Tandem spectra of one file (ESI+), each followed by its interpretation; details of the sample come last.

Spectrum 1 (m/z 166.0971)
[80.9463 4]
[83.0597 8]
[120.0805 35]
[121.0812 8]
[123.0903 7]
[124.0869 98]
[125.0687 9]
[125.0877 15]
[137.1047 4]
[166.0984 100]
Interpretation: Best ion formula, uncertain: C8H12N3O+. A better scan would help confirm this. Confidence 0.71. Retention 8.2 min.
Fragment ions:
166.0984: precursor
124.0869: C6H10N3+ (loss of C2H2O)
83.0597: C4H7N2+ (loss of C4H5NO)

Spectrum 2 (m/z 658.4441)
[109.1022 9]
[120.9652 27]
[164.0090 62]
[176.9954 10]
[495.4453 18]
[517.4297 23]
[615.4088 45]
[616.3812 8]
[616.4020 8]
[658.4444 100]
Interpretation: C33H66NNaO8P+; most likely C33H66NO8P as [M+Na]+. No structure assigned. Retention 8.3 min.

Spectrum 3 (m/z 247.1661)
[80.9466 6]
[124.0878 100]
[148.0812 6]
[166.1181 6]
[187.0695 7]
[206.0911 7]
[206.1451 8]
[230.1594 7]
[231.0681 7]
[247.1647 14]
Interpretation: Best ion formula, uncertain: C11H23N2O4+. Confidence 0.60. Retention 8.5 min.

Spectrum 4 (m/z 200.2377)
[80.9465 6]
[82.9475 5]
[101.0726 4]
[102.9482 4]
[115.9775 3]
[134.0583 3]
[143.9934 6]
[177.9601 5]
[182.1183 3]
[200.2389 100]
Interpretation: Composition C13H30N+; not identified further. Retention 8.6 min.

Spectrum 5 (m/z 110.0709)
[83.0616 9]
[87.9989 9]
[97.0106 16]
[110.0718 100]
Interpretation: Composition C5H8N3+; not identified further. A better scan would help confirm this. Retention 8.1 min.

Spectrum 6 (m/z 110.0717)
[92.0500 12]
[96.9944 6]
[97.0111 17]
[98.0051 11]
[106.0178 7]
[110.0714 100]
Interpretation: C5H8N3+; most likely C5H7N3 as [M+H]+. No structure assigned. Retention 8.6 min.

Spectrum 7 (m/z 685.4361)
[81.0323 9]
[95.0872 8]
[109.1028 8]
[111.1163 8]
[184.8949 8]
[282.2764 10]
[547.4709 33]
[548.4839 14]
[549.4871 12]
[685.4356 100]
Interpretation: Small ions: 111.1163 C8H15+. Retention 8.7 min.

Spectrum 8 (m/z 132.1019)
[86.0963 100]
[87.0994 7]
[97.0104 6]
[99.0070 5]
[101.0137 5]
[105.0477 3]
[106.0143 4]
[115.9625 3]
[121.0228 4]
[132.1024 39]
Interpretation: C6H14NO2+; most likely C6H13NO2 as [M+H]+. No structure assigned. Class: Carboxylic acids and derivatives. A better scan would help confirm this. Confidence 0.93. Retention 8.0 min.
Candidates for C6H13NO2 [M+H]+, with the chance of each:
Leucine, CC(C)CC(N)C(=O)O: 0.47
Isoleucine, CCC(C)C(N)C(=O)O: 0.06
other: 0.47
Fragment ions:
132.1024: precursor
86.0963: C5H12N+ (loss of CH2O2)

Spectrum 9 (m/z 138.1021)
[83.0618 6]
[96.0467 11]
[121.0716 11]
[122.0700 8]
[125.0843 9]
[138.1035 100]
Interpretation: Best ion formula, uncertain: C7H12N3+. A better scan would help confirm this. Retention 8.4 min.

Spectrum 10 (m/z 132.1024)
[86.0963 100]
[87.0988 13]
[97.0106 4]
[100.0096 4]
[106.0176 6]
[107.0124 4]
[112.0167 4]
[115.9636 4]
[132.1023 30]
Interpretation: C6H14NO2+; most likely C6H13NO2 as [M+H]+. No structure assigned. Class: Carboxylic acids and derivatives. A better scan would help confirm this. Confidence 0.93. Retention 8.6 min.
Candidates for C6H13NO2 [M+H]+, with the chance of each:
Leucine, CC(C)CC(N)C(=O)O: 0.47
Isoleucine, CCC(C)C(N)C(=O)O: 0.06
other: 0.47
Fragment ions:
132.1023: precursor
86.0963: C5H12N+ (loss of CH2O2)

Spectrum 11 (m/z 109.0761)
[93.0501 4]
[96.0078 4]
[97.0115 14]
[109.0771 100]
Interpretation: C6H9N2+; most likely C6H8N2 as [M+H]+. No structure assigned. Retention 8.6 min.

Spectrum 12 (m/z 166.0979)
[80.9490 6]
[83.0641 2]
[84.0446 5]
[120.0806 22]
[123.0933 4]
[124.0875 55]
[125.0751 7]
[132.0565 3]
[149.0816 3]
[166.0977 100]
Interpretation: C8H12N3O+; most likely C8H11N3O as [M+H]+. No structure assigned. A better scan would help confirm this. Confidence 0.81. Retention 8.8 min.
Fragment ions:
166.0977: precursor
132.0565: C7H6N3+ (loss of CH6O)
124.0875: C6H10N3+ (loss of C2H2O)
84.0446: C4H6NO+ (loss of C4H6N2)

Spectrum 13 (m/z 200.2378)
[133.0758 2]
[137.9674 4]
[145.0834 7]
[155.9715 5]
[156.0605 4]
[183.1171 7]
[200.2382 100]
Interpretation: Best ion formula, uncertain: C13H30N+. Retention 8.1 min.

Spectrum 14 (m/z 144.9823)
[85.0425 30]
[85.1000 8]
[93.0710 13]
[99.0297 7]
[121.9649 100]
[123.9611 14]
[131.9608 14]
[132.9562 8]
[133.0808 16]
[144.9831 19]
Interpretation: Best ion formula, uncertain: C2H7ClO3P+. A better scan would help confirm this. Some main peaks are unassigned, so the spectrum may be mixed. Retention 8.5 min.

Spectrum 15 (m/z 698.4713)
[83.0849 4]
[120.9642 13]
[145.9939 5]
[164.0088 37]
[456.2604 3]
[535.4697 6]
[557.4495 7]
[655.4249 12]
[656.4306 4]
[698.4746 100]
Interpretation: Likely the lipid PE 31:1 (C36H70NO8P, [M+Na]+). Confidence 0.75. Retention 8.8 min.
Fragment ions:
698.4746: precursor
164.0088: C2H8NNaO4P+
83.0849: C6H11+

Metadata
Organism: Escherichia coli
Mass spectrometer: maXis 4G
Study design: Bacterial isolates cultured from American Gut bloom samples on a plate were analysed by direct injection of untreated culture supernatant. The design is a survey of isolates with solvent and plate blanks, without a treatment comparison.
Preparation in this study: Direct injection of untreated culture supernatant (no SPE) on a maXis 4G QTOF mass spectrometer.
Method: direct injection, maXis 4G
Setting: American Gut bloom isolates
Material: culture supernatant
Extract: untreated, no SPE
Data set: AMG Bloom Attack untreated supernatant
Repository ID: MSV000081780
